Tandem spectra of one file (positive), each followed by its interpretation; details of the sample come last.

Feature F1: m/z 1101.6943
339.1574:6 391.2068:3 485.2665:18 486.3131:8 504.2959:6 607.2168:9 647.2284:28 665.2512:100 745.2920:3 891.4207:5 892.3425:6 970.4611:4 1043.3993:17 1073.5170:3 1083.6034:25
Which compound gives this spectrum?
[M+H]+ of C60H92N8O11; a weak lead is Aureobasidin A, CCC(C)C1NC(=O)C2CCCN2C(=O)C(Cc2ccccc2)N(C)C(=O)C(Cc2ccccc2)NC(=O)C(C(C)C)N(C)C(=O)C(C(C)CC)OC(=O)C(C(C)(C)O)N(C)C(=O)C(CC(C)C)NC(=O)C(C(C)C)N(C)C1=O or something close to it. A better scan would help confirm this. Confidence 0.52. tR 11.7 min. Collision energy 35.
Chance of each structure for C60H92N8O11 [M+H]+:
- Aureobasidin A, CCC(C)C1NC(=O)C2CCCN2C(=O)C(Cc2ccccc2)N(C)C(=O)C(Cc2ccccc2)NC(=O)C(C(C)C)N(C)C(=O)C(C(C)CC)OC(=O)C(C(C)(C)O)N(C)C(=O)C(CC(C)C)NC(=O)C(C(C)C)N(C)C1=O, p=0.52
- CCC(C)C1OC(=O)C(C(C)(C)O)N(C)C(=O)C(CC(C)C)NC(=O)C(C(C)C)N(C)C(=O)C(CC(C)C)NC(=O)C2CCCN2C(=O)C(Cc2ccccc2)N(C)C(=O)C(Cc2ccccc2)NC(=O)C(C(C)C)N(C)C1=O, p=0.07
- CCC(C)C1NC(=O)C2CCCN2C(=O)C(Cc2ccccc2)N(C)C(=O)C(Cc2ccccc2)NC(=O)C(C(C)C)N(C)C(=O)C(C(C)CC)OC(=O)C(C(O)CC)N(C)C(=O)C(CC(C)C)NC(=O)C(C(C)C)N(C)C1=O, p=0.05
- CCC(C)C1NC(=O)C2CCCN2C(=O)C(Cc2ccccc2)N(C)C(=O)C(Cc2ccccc2)NC(=O)C(C(C)C)N(C)C(=O)C(C(C)CC)OC(=O)C(C(C)CO)N(C)C(=O)C(CC(C)C)NC(=O)C(C(C)C)N(C)C1=O, p=0.03
- none of these, p=0.33

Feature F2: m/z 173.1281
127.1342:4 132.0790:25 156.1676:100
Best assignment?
Ion formula C8H17N2O2+; adduct and structure open. A better scan would help confirm this. Some main peaks are unassigned, so the spectrum may be mixed. tR 11.5 min. Collision energy 35.

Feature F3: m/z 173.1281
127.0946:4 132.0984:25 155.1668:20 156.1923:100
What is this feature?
Best ion formula, uncertain: C8H17N2O2+. A better scan would help confirm this. Some main peaks are unassigned, so the spectrum may be mixed. tR 11.6 min. Collision energy 35.

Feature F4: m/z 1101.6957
339.1527:5 485.2769:20 486.1787:6 504.2867:3 514.3667:4 598.1932:3 607.3359:9 647.2906:28 665.2863:100 859.2874:3 891.4952:9[C46H67N8O10+] 892.3708:7 970.4014:6 988.3792:4 1043.4292:20 1083.6044:27
Annotation?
[M+H]+ of C60H92N8O11; a weak lead is Aureobasidin A, CCC(C)C1NC(=O)C2CCCN2C(=O)C(Cc2ccccc2)N(C)C(=O)C(Cc2ccccc2)NC(=O)C(C(C)C)N(C)C(=O)C(C(C)CC)OC(=O)C(C(C)(C)O)N(C)C(=O)C(CC(C)C)NC(=O)C(C(C)C)N(C)C1=O or something close to it. A better scan would help confirm this. Confidence 0.52. tR 11.4 min. Collision energy 35.
Chance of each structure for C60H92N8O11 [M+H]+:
- Aureobasidin A, CCC(C)C1NC(=O)C2CCCN2C(=O)C(Cc2ccccc2)N(C)C(=O)C(Cc2ccccc2)NC(=O)C(C(C)C)N(C)C(=O)C(C(C)CC)OC(=O)C(C(C)(C)O)N(C)C(=O)C(CC(C)C)NC(=O)C(C(C)C)N(C)C1=O, p=0.52
- CCC(C)C1OC(=O)C(C(C)(C)O)N(C)C(=O)C(CC(C)C)NC(=O)C(C(C)C)N(C)C(=O)C(CC(C)C)NC(=O)C2CCCN2C(=O)C(Cc2ccccc2)N(C)C(=O)C(Cc2ccccc2)NC(=O)C(C(C)C)N(C)C1=O, p=0.08
- CCC(C)C1NC(=O)C2CCCN2C(=O)C(Cc2ccccc2)N(C)C(=O)C(Cc2ccccc2)NC(=O)C(C(C)C)N(C)C(=O)C(C(C)CC)OC(=O)C(C(O)CC)N(C)C(=O)C(CC(C)C)NC(=O)C(C(C)C)N(C)C1=O, p=0.04
- CCC(C)C1NC(=O)C2CCCN2C(=O)C(Cc2ccccc2)N(C)C(=O)C(Cc2ccccc2)NC(=O)C(C(C)C)N(C)C(=O)C(C(C)CC)OC(=O)C(C(C)CO)N(C)C(=O)C(CC(C)C)NC(=O)C(C(C)C)N(C)C1=O, p=0.04
- CCC(C)C1N=C(O)C2CCCN2C(=O)C(C(O)c2ccccc2)N(C)C(=O)C(Cc2ccccc2)N=C(O)C(C(C)C)N(C)C(=O)C(C(C)CC)OC(=O)C(C(C)C)N(C)C(=O)C(CC(C)C)N=C(O)C(C(C)C)N(C)C1=O, p=0.04
- none of these, p=0.28

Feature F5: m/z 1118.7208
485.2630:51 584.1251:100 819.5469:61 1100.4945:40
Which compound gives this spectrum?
Best ion formula, uncertain: C60H96N9O11+. Another ion of the same compound would help confirm this. Some main peaks are unassigned, so the spectrum may be mixed. tR 11.7 min. Collision energy 35.

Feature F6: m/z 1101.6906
339.2809:5 485.3087:19 486.2494:6 607.3087:10 647.2789:25 665.2153:100[C31H33N6O11+] 891.3015:6 892.3214:6 970.5692:4 988.5415:4 1043.5469:17 1083.6292:27
Identity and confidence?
[M+H]+ of C60H92N8O11; a weak lead is Aureobasidin A, CCC(C)C1NC(=O)C2CCCN2C(=O)C(Cc2ccccc2)N(C)C(=O)C(Cc2ccccc2)NC(=O)C(C(C)C)N(C)C(=O)C(C(C)CC)OC(=O)C(C(C)(C)O)N(C)C(=O)C(CC(C)C)NC(=O)C(C(C)C)N(C)C1=O or something close to it. A better scan would help confirm this. Confidence 0.52. tR 11.7 min. Collision energy 35.
Chance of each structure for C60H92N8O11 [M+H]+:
- Aureobasidin A, CCC(C)C1NC(=O)C2CCCN2C(=O)C(Cc2ccccc2)N(C)C(=O)C(Cc2ccccc2)NC(=O)C(C(C)C)N(C)C(=O)C(C(C)CC)OC(=O)C(C(C)(C)O)N(C)C(=O)C(CC(C)C)NC(=O)C(C(C)C)N(C)C1=O, p=0.52
- CCC(C)C1OC(=O)C(C(C)(C)O)N(C)C(=O)C(CC(C)C)NC(=O)C(C(C)C)N(C)C(=O)C(CC(C)C)NC(=O)C2CCCN2C(=O)C(Cc2ccccc2)N(C)C(=O)C(Cc2ccccc2)NC(=O)C(C(C)C)N(C)C1=O, p=0.04
- none of these, p=0.44

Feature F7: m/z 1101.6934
339.2544:7 485.3155:15 486.2293:6 504.1931:4 607.4283:7 647.2511:23 665.2810:100[C34H41N4O10+] 745.2823:5 891.3595:5 892.4130:4 970.4733:5 988.4098:3 1043.4778:20 1083.5396:27
Best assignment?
[M+H]+ of C60H92N8O11; a weak lead is Aureobasidin A, CCC(C)C1NC(=O)C2CCCN2C(=O)C(Cc2ccccc2)N(C)C(=O)C(Cc2ccccc2)NC(=O)C(C(C)C)N(C)C(=O)C(C(C)CC)OC(=O)C(C(C)(C)O)N(C)C(=O)C(CC(C)C)NC(=O)C(C(C)C)N(C)C1=O or something close to it. Confidence 0.56. tR 11.6 min. Collision energy 35.
Chance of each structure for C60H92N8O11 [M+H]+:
- Aureobasidin A, CCC(C)C1NC(=O)C2CCCN2C(=O)C(Cc2ccccc2)N(C)C(=O)C(Cc2ccccc2)NC(=O)C(C(C)C)N(C)C(=O)C(C(C)CC)OC(=O)C(C(C)(C)O)N(C)C(=O)C(CC(C)C)NC(=O)C(C(C)C)N(C)C1=O, p=0.56
- none of these, p=0.44

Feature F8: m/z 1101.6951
339.2927:5 372.1181:4 485.2247:16 486.2879:8 504.2633:5 514.2278:3 607.2316:8 647.3407:28 665.2183:100[C31H33N6O11+] 745.3318:4 891.4825:6[C47H67N6O11+] 892.3772:9 970.5515:6[C54H76N5O11+] 988.2698:5 1043.4590:20 1073.4409:3 1083.5303:27
What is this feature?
[M+H]+ of C60H92N8O11; a weak lead is Aureobasidin A, CCC(C)C1NC(=O)C2CCCN2C(=O)C(Cc2ccccc2)N(C)C(=O)C(Cc2ccccc2)NC(=O)C(C(C)C)N(C)C(=O)C(C(C)CC)OC(=O)C(C(C)(C)O)N(C)C(=O)C(CC(C)C)NC(=O)C(C(C)C)N(C)C1=O or something close to it. A better scan would help confirm this. Confidence 0.52. tR 11.3 min. Collision energy 35.
Chance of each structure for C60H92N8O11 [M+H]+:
- Aureobasidin A, CCC(C)C1NC(=O)C2CCCN2C(=O)C(Cc2ccccc2)N(C)C(=O)C(Cc2ccccc2)NC(=O)C(C(C)C)N(C)C(=O)C(C(C)CC)OC(=O)C(C(C)(C)O)N(C)C(=O)C(CC(C)C)NC(=O)C(C(C)C)N(C)C1=O, p=0.52
- CCC(C)C1OC(=O)C(C(C)(C)O)N(C)C(=O)C(CC(C)C)NC(=O)C(C(C)C)N(C)C(=O)C(CC(C)C)NC(=O)C2CCCN2C(=O)C(Cc2ccccc2)N(C)C(=O)C(Cc2ccccc2)NC(=O)C(C(C)C)N(C)C1=O, p=0.09
- CCC(C)C1NC(=O)C2CCCN2C(=O)C(Cc2ccccc2)N(C)C(=O)C(Cc2ccccc2)NC(=O)C(C(C)C)N(C)C(=O)C(C(C)CC)OC(=O)C(C(O)CC)N(C)C(=O)C(CC(C)C)NC(=O)C(C(C)C)N(C)C1=O, p=0.04
- CCC(C)C1N=C(O)C2CCCN2C(=O)C(C(O)c2ccccc2)N(C)C(=O)C(Cc2ccccc2)N=C(O)C(C(C)C)N(C)C(=O)C(C(C)CC)OC(=O)C(C(C)C)N(C)C(=O)C(CC(C)C)N=C(O)C(C(C)C)N(C)C1=O, p=0.03
- none of these, p=0.32

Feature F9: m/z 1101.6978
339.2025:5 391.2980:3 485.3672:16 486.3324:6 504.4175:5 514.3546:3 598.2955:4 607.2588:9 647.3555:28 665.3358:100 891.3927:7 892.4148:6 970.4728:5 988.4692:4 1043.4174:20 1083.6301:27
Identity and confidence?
[M+H]+ of C60H92N8O11; a weak lead is Aureobasidin A, CCC(C)C1NC(=O)C2CCCN2C(=O)C(Cc2ccccc2)N(C)C(=O)C(Cc2ccccc2)NC(=O)C(C(C)C)N(C)C(=O)C(C(C)CC)OC(=O)C(C(C)(C)O)N(C)C(=O)C(CC(C)C)NC(=O)C(C(C)C)N(C)C1=O or something close to it. A better scan would help confirm this. Confidence 0.52. tR 11.2 min. Collision energy 35.
Chance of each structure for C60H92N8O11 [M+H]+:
- Aureobasidin A, CCC(C)C1NC(=O)C2CCCN2C(=O)C(Cc2ccccc2)N(C)C(=O)C(Cc2ccccc2)NC(=O)C(C(C)C)N(C)C(=O)C(C(C)CC)OC(=O)C(C(C)(C)O)N(C)C(=O)C(CC(C)C)NC(=O)C(C(C)C)N(C)C1=O, p=0.52
- CCC(C)C1OC(=O)C(C(C)(C)O)N(C)C(=O)C(CC(C)C)NC(=O)C(C(C)C)N(C)C(=O)C(CC(C)C)NC(=O)C2CCCN2C(=O)C(Cc2ccccc2)N(C)C(=O)C(Cc2ccccc2)NC(=O)C(C(C)C)N(C)C1=O, p=0.09
- CCC(C)C1NC(=O)C2CCCN2C(=O)C(Cc2ccccc2)N(C)C(=O)C(Cc2ccccc2)NC(=O)C(C(C)C)N(C)C(=O)C(C(C)CC)OC(=O)C(C(O)CC)N(C)C(=O)C(CC(C)C)NC(=O)C(C(C)C)N(C)C1=O, p=0.04
- CCC(C)C1N=C(O)C2CCCN2C(=O)C(C(O)c2ccccc2)N(C)C(=O)C(Cc2ccccc2)N=C(O)C(C(C)C)N(C)C(=O)C(C(C)CC)OC(=O)C(C(C)C)N(C)C(=O)C(CC(C)C)N=C(O)C(C(C)C)N(C)C1=O, p=0.03
- none of these, p=0.32

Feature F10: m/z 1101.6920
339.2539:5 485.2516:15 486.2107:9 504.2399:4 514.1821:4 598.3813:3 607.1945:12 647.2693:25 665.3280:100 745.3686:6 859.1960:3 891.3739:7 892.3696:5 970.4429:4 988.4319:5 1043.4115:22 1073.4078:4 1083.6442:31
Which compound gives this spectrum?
[M+H]+ of C60H92N8O11; a weak lead is Aureobasidin A, CCC(C)C1NC(=O)C2CCCN2C(=O)C(Cc2ccccc2)N(C)C(=O)C(Cc2ccccc2)NC(=O)C(C(C)C)N(C)C(=O)C(C(C)CC)OC(=O)C(C(C)(C)O)N(C)C(=O)C(CC(C)C)NC(=O)C(C(C)C)N(C)C1=O or something close to it. A better scan would help confirm this. Confidence 0.52. tR 11.4 min. Collision energy 35.
Chance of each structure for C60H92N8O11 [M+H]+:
- Aureobasidin A, CCC(C)C1NC(=O)C2CCCN2C(=O)C(Cc2ccccc2)N(C)C(=O)C(Cc2ccccc2)NC(=O)C(C(C)C)N(C)C(=O)C(C(C)CC)OC(=O)C(C(C)(C)O)N(C)C(=O)C(CC(C)C)NC(=O)C(C(C)C)N(C)C1=O, p=0.52
- CCC(C)C1OC(=O)C(C(C)(C)O)N(C)C(=O)C(CC(C)C)NC(=O)C(C(C)C)N(C)C(=O)C(CC(C)C)NC(=O)C2CCCN2C(=O)C(Cc2ccccc2)N(C)C(=O)C(Cc2ccccc2)NC(=O)C(C(C)C)N(C)C1=O, p=0.08
- CCC(C)C1NC(=O)C2CCCN2C(=O)C(Cc2ccccc2)N(C)C(=O)C(Cc2ccccc2)NC(=O)C(C(C)C)N(C)C(=O)C(C(C)CC)OC(=O)C(C(O)CC)N(C)C(=O)C(CC(C)C)NC(=O)C(C(C)C)N(C)C1=O, p=0.04
- CCC(C)C1NC(=O)C2CCCN2C(=O)C(Cc2ccccc2)N(C)C(=O)C(Cc2ccccc2)NC(=O)C(C(C)C)N(C)C(=O)C(C(C)CC)OC(=O)C(C(C)CO)N(C)C(=O)C(CC(C)C)NC(=O)C(C(C)C)N(C)C1=O, p=0.04
- CCC(C)C1N=C(O)C2CCCN2C(=O)C(C(O)c2ccccc2)N(C)C(=O)C(Cc2ccccc2)N=C(O)C(C(C)C)N(C)C(=O)C(C(C)CC)OC(=O)C(C(C)C)N(C)C(=O)C(CC(C)C)N=C(O)C(C(C)C)N(C)C1=O, p=0.04
- none of these, p=0.28

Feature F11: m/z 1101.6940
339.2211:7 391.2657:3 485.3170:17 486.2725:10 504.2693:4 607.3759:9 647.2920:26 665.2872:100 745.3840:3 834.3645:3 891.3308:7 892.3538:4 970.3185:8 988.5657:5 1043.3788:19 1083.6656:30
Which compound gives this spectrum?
[M+H]+ of C60H92N8O11; a weak lead is Aureobasidin A, CCC(C)C1NC(=O)C2CCCN2C(=O)C(Cc2ccccc2)N(C)C(=O)C(Cc2ccccc2)NC(=O)C(C(C)C)N(C)C(=O)C(C(C)CC)OC(=O)C(C(C)(C)O)N(C)C(=O)C(CC(C)C)NC(=O)C(C(C)C)N(C)C1=O or something close to it. Confidence 0.56. tR 11.6 min. Collision energy 35.
Chance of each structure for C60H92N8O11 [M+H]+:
- Aureobasidin A, CCC(C)C1NC(=O)C2CCCN2C(=O)C(Cc2ccccc2)N(C)C(=O)C(Cc2ccccc2)NC(=O)C(C(C)C)N(C)C(=O)C(C(C)CC)OC(=O)C(C(C)(C)O)N(C)C(=O)C(CC(C)C)NC(=O)C(C(C)C)N(C)C1=O, p=0.56
- CCC(C)C1OC(=O)C(C(C)(C)O)N(C)C(=O)C(CC(C)C)NC(=O)C(C(C)C)N(C)C(=O)C(CC(C)C)NC(=O)C2CCCN2C(=O)C(Cc2ccccc2)N(C)C(=O)C(Cc2ccccc2)NC(=O)C(C(C)C)N(C)C1=O, p=0.06
- none of these, p=0.38

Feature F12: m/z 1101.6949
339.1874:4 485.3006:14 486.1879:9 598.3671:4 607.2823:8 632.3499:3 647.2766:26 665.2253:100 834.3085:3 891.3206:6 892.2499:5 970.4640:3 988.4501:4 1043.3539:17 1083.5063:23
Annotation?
[M+H]+ of C60H92N8O11; a weak lead is Aureobasidin A, CCC(C)C1NC(=O)C2CCCN2C(=O)C(Cc2ccccc2)N(C)C(=O)C(Cc2ccccc2)NC(=O)C(C(C)C)N(C)C(=O)C(C(C)CC)OC(=O)C(C(C)(C)O)N(C)C(=O)C(CC(C)C)NC(=O)C(C(C)C)N(C)C1=O or something close to it. A better scan would help confirm this. Confidence 0.52. tR 11.3 min. Collision energy 35.
Chance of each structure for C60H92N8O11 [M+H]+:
- Aureobasidin A, CCC(C)C1NC(=O)C2CCCN2C(=O)C(Cc2ccccc2)N(C)C(=O)C(Cc2ccccc2)NC(=O)C(C(C)C)N(C)C(=O)C(C(C)CC)OC(=O)C(C(C)(C)O)N(C)C(=O)C(CC(C)C)NC(=O)C(C(C)C)N(C)C1=O, p=0.52
- CCC(C)C1OC(=O)C(C(C)(C)O)N(C)C(=O)C(CC(C)C)NC(=O)C(C(C)C)N(C)C(=O)C(CC(C)C)NC(=O)C2CCCN2C(=O)C(Cc2ccccc2)N(C)C(=O)C(Cc2ccccc2)NC(=O)C(C(C)C)N(C)C1=O, p=0.09
- CCC(C)C1NC(=O)C2CCCN2C(=O)C(Cc2ccccc2)N(C)C(=O)C(Cc2ccccc2)NC(=O)C(C(C)C)N(C)C(=O)C(C(C)CC)OC(=O)C(C(O)CC)N(C)C(=O)C(CC(C)C)NC(=O)C(C(C)C)N(C)C1=O, p=0.05
- CCC(C)C1N=C(O)C2CCCN2C(=O)C(C(O)c2ccccc2)N(C)C(=O)C(Cc2ccccc2)N=C(O)C(C(C)C)N(C)C(=O)C(C(C)CC)OC(=O)C(C(C)C)N(C)C(=O)C(CC(C)C)N=C(O)C(C(C)C)N(C)C1=O, p=0.03
- CCC(C)C1NC(=O)C2CCCN2C(=O)C(Cc2ccccc2)N(C)C(=O)C(Cc2ccccc2)NC(=O)C(C(C)C)N(C)C(=O)C(C(C)CC)OC(=O)C(C(C)(C)O)N(C)C(=O)C(C(C)CC)NC(=O)C(C(C)C)N(C)C1=O, p=0.03
- none of these, p=0.28

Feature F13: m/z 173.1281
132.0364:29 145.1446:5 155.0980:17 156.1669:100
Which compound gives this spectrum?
Best ion formula, uncertain: C8H17N2O2+. A better scan would help confirm this. Some main peaks are unassigned, so the spectrum may be mixed. tR 11.6 min. Collision energy 35.

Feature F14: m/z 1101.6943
339.1619:4 391.2466:3 485.3357:15 486.3040:10 504.2561:4 607.3190:9 647.3769:31 665.2753:100 891.4551:7[C45H63N8O11+] 892.4437:8 970.3978:5 988.5908:4 1043.4479:19 1083.5923:24
What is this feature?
[M+H]+ of C60H92N8O11; a weak lead is Aureobasidin A, CCC(C)C1NC(=O)C2CCCN2C(=O)C(Cc2ccccc2)N(C)C(=O)C(Cc2ccccc2)NC(=O)C(C(C)C)N(C)C(=O)C(C(C)CC)OC(=O)C(C(C)(C)O)N(C)C(=O)C(CC(C)C)NC(=O)C(C(C)C)N(C)C1=O or something close to it. A better scan would help confirm this. Confidence 0.52. tR 11.6 min. Collision energy 35.
Chance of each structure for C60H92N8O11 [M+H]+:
- Aureobasidin A, CCC(C)C1NC(=O)C2CCCN2C(=O)C(Cc2ccccc2)N(C)C(=O)C(Cc2ccccc2)NC(=O)C(C(C)C)N(C)C(=O)C(C(C)CC)OC(=O)C(C(C)(C)O)N(C)C(=O)C(CC(C)C)NC(=O)C(C(C)C)N(C)C1=O, p=0.52
- CCC(C)C1OC(=O)C(C(C)(C)O)N(C)C(=O)C(CC(C)C)NC(=O)C(C(C)C)N(C)C(=O)C(CC(C)C)NC(=O)C2CCCN2C(=O)C(Cc2ccccc2)N(C)C(=O)C(Cc2ccccc2)NC(=O)C(C(C)C)N(C)C1=O, p=0.05
- none of these, p=0.43

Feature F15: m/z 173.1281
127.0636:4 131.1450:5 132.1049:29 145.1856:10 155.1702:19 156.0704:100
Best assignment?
Best ion formula, uncertain: C8H17N2O2+. A better scan would help confirm this. Some main peaks are unassigned, so the spectrum may be mixed. tR 11.6 min. Collision energy 35.

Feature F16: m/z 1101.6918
339.4010:5[C24H51+] 391.2787:5 485.3088:15 486.3521:6 504.2914:4 607.3522:8 647.3447:25 665.3805:100 745.3008:4 891.4395:6 892.4640:6 970.4408:7 988.4808:3 1043.4309:15 1083.5471:26
Annotation?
[M+H]+ of C60H92N8O11; a weak lead is Aureobasidin A, CCC(C)C1NC(=O)C2CCCN2C(=O)C(Cc2ccccc2)N(C)C(=O)C(Cc2ccccc2)NC(=O)C(C(C)C)N(C)C(=O)C(C(C)CC)OC(=O)C(C(C)(C)O)N(C)C(=O)C(CC(C)C)NC(=O)C(C(C)C)N(C)C1=O or something close to it. Confidence 0.56. tR 11.5 min. Collision energy 35.
Chance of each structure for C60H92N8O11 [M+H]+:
- Aureobasidin A, CCC(C)C1NC(=O)C2CCCN2C(=O)C(Cc2ccccc2)N(C)C(=O)C(Cc2ccccc2)NC(=O)C(C(C)C)N(C)C(=O)C(C(C)CC)OC(=O)C(C(C)(C)O)N(C)C(=O)C(CC(C)C)NC(=O)C(C(C)C)N(C)C1=O, p=0.56
- CCC(C)C1OC(=O)C(C(C)(C)O)N(C)C(=O)C(CC(C)C)NC(=O)C(C(C)C)N(C)C(=O)C(CC(C)C)NC(=O)C2CCCN2C(=O)C(Cc2ccccc2)N(C)C(=O)C(Cc2ccccc2)NC(=O)C(C(C)C)N(C)C1=O, p=0.09
- CCC(C)C1NC(=O)C2CCCN2C(=O)C(Cc2ccccc2)N(C)C(=O)C(Cc2ccccc2)NC(=O)C(C(C)C)N(C)C(=O)C(C(C)CC)OC(=O)C(C(O)CC)N(C)C(=O)C(CC(C)C)NC(=O)C(C(C)C)N(C)C1=O, p=0.05
- CCC(C)C1NC(=O)C2CCCN2C(=O)C(Cc2ccccc2)N(C)C(=O)C(Cc2ccccc2)NC(=O)C(C(C)C)N(C)C(=O)C(C(C)CC)OC(=O)C(C(C)CO)N(C)C(=O)C(CC(C)C)NC(=O)C(C(C)C)N(C)C1=O, p=0.05
- CCC(C)C1N=C(O)C2CCCN2C(=O)C(C(O)c2ccccc2)N(C)C(=O)C(Cc2ccccc2)N=C(O)C(C(C)C)N(C)C(=O)C(C(C)CC)OC(=O)C(C(C)C)N(C)C(=O)C(CC(C)C)N=C(O)C(C(C)C)N(C)C1=O, p=0.05
- none of these, p=0.20

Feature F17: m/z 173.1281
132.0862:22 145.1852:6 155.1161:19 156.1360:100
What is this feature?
Best ion formula, uncertain: C8H17N2O2+. A better scan would help confirm this. Some main peaks are unassigned, so the spectrum may be mixed. tR 11.7 min. Collision energy 35.

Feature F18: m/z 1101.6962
339.0636:6 485.2845:18 486.1891:8 504.2398:5 514.3132:3 607.3044:9 619.3307:3 647.3568:23 665.2205:100[C31H33N6O11+] 891.4379:7 892.3386:6 970.5155:5 988.4402:4 1043.3423:18 1073.6182:4 1083.5353:24
What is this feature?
[M+H]+ of C60H92N8O11; a weak lead is Aureobasidin A, CCC(C)C1NC(=O)C2CCCN2C(=O)C(Cc2ccccc2)N(C)C(=O)C(Cc2ccccc2)NC(=O)C(C(C)C)N(C)C(=O)C(C(C)CC)OC(=O)C(C(C)(C)O)N(C)C(=O)C(CC(C)C)NC(=O)C(C(C)C)N(C)C1=O or something close to it. Confidence 0.52. tR 11.5 min. Collision energy 35.
Chance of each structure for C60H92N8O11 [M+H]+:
- Aureobasidin A, CCC(C)C1NC(=O)C2CCCN2C(=O)C(Cc2ccccc2)N(C)C(=O)C(Cc2ccccc2)NC(=O)C(C(C)C)N(C)C(=O)C(C(C)CC)OC(=O)C(C(C)(C)O)N(C)C(=O)C(CC(C)C)NC(=O)C(C(C)C)N(C)C1=O, p=0.32
- CCC(C)C1OC(=O)C(C(C)(C)O)N(C)C(=O)C(CC(C)C)NC(=O)C(C(C)C)N(C)C(=O)C(CC(C)C)NC(=O)C2CCCN2C(=O)C(Cc2ccccc2)N(C)C(=O)C(Cc2ccccc2)NC(=O)C(C(C)C)N(C)C1=O, p=0.04
- none of these, p=0.64

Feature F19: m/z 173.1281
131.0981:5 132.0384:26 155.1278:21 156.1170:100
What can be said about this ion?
Best ion formula, uncertain: C8H17N2O2+. A better scan would help confirm this. Some main peaks are unassigned, so the spectrum may be mixed. tR 11.7 min. Collision energy 35.

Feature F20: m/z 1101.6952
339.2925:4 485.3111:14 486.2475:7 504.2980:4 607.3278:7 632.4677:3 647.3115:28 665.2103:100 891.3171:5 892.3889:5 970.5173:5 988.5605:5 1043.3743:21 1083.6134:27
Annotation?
[M+H]+ of C60H92N8O11; a weak lead is Aureobasidin A, CCC(C)C1NC(=O)C2CCCN2C(=O)C(Cc2ccccc2)N(C)C(=O)C(Cc2ccccc2)NC(=O)C(C(C)C)N(C)C(=O)C(C(C)CC)OC(=O)C(C(C)(C)O)N(C)C(=O)C(CC(C)C)NC(=O)C(C(C)C)N(C)C1=O or something close to it. Confidence 0.56. tR 11.5 min. Collision energy 35.
Chance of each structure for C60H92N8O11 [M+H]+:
- Aureobasidin A, CCC(C)C1NC(=O)C2CCCN2C(=O)C(Cc2ccccc2)N(C)C(=O)C(Cc2ccccc2)NC(=O)C(C(C)C)N(C)C(=O)C(C(C)CC)OC(=O)C(C(C)(C)O)N(C)C(=O)C(CC(C)C)NC(=O)C(C(C)C)N(C)C1=O, p=0.56
- none of these, p=0.44

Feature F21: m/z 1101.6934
339.1950:6 372.1761:4 485.3320:19 486.1707:7 536.4545:4 607.2990:10 647.2783:29 665.2635:100[C31H37N8O9+] 859.5012:3 891.5011:5[C46H67N8O10+] 892.3118:4 988.3328:4 1042.8240:5 1043.4863:15 1073.6216:4 1083.5439:26
What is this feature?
[M+H]+ of C60H92N8O11; a weak lead is Aureobasidin A, CCC(C)C1NC(=O)C2CCCN2C(=O)C(Cc2ccccc2)N(C)C(=O)C(Cc2ccccc2)NC(=O)C(C(C)C)N(C)C(=O)C(C(C)CC)OC(=O)C(C(C)(C)O)N(C)C(=O)C(CC(C)C)NC(=O)C(C(C)C)N(C)C1=O or something close to it. A better scan would help confirm this. Confidence 0.52. tR 11.4 min. Collision energy 35.
Chance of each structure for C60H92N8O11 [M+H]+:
- Aureobasidin A, CCC(C)C1NC(=O)C2CCCN2C(=O)C(Cc2ccccc2)N(C)C(=O)C(Cc2ccccc2)NC(=O)C(C(C)C)N(C)C(=O)C(C(C)CC)OC(=O)C(C(C)(C)O)N(C)C(=O)C(CC(C)C)NC(=O)C(C(C)C)N(C)C1=O, p=0.52
- CCC(C)C1OC(=O)C(C(C)(C)O)N(C)C(=O)C(CC(C)C)NC(=O)C(C(C)C)N(C)C(=O)C(CC(C)C)NC(=O)C2CCCN2C(=O)C(Cc2ccccc2)N(C)C(=O)C(Cc2ccccc2)NC(=O)C(C(C)C)N(C)C1=O, p=0.09
- CCC(C)C1NC(=O)C2CCCN2C(=O)C(Cc2ccccc2)N(C)C(=O)C(Cc2ccccc2)NC(=O)C(C(C)C)N(C)C(=O)C(C(C)CC)OC(=O)C(C(O)CC)N(C)C(=O)C(CC(C)C)NC(=O)C(C(C)C)N(C)C1=O, p=0.05
- CCC(C)C1N=C(O)C2CCCN2C(=O)C(C(O)c2ccccc2)N(C)C(=O)C(Cc2ccccc2)N=C(O)C(C(C)C)N(C)C(=O)C(C(C)CC)OC(=O)C(C(C)C)N(C)C(=O)C(CC(C)C)N=C(O)C(C(C)C)N(C)C1=O, p=0.03
- CCC(C)C1NC(=O)C2CCCN2C(=O)C(Cc2ccccc2)N(C)C(=O)C(Cc2ccccc2)NC(=O)C(C(C)C)N(C)C(=O)C(C(C)CC)OC(=O)C(C(C)(C)O)N(C)C(=O)C(C(C)CC)NC(=O)C(C(C)C)N(C)C1=O, p=0.03
- none of these, p=0.28

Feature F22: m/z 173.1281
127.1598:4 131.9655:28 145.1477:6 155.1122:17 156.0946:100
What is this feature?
Best ion formula, uncertain: C8H17N2O2+. A better scan would help confirm this. Some main peaks are unassigned, so the spectrum may be mixed. tR 11.7 min. Collision energy 35.

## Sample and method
Organism listed for the study: Brassica oleracea var. capitata
MS platform: LTQ-FT (Thermo Fisher Scientific)
Sample metadata: organism: Brassica oleracea var. capitata; tissue: leaf; cultivar: Satsuki Jouou
Data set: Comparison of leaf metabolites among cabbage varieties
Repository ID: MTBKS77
